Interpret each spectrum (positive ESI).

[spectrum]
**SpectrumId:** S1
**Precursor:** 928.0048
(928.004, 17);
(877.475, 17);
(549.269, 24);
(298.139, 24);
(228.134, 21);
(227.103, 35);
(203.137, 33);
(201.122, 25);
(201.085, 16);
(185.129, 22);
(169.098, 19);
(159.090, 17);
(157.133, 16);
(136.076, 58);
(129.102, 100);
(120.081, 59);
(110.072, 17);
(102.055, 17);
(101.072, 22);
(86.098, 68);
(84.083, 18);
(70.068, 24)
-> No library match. Formula: undetermined. By mass alone: 169.098 C8H13N2O2+, 136.076 C8H10NO+, 120.081 C8H10N+, 110.072 C5H8N3+, 102.055 C4H8NO2+. Commonly read as 136.076 (tyrosine immonium), 120.081 (phenylalanine immonium), 110.072 (histidine immonium), though other structures fit. tR 5.0 min.

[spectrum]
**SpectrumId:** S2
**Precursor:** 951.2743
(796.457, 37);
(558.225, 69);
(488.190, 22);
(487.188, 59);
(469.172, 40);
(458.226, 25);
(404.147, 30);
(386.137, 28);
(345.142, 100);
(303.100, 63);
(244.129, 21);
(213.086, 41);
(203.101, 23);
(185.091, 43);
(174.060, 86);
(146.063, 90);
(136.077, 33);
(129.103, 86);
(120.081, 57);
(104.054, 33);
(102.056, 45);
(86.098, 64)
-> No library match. Formula: undetermined. By mass alone: 129.103 C6H13N2O+, 120.081 C8H10N+. Commonly read as 120.081 (phenylalanine immonium), though other structures fit. tR 5.2 min.

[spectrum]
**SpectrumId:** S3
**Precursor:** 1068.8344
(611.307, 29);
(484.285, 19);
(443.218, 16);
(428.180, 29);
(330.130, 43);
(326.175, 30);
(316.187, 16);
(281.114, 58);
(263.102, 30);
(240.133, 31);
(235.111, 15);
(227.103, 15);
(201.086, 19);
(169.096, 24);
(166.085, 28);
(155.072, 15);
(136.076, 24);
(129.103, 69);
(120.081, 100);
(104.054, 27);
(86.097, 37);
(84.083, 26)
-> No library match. Formula: undetermined. By mass alone: 129.103 C6H13N2O+, 120.081 C8H10N+, 86.097 C5H12N+. Commonly read as 120.081 (phenylalanine immonium), 86.097 (leucine or isoleucine immonium), though other structures fit. tR 5.1 min.

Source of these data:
Organism listed for the study: Mus musculus
Acquired on: impact
Preparation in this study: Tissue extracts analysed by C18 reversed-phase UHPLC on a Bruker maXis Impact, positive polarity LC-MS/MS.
Method: C18 RP-UHPLC positive maXis Impact
Keywords: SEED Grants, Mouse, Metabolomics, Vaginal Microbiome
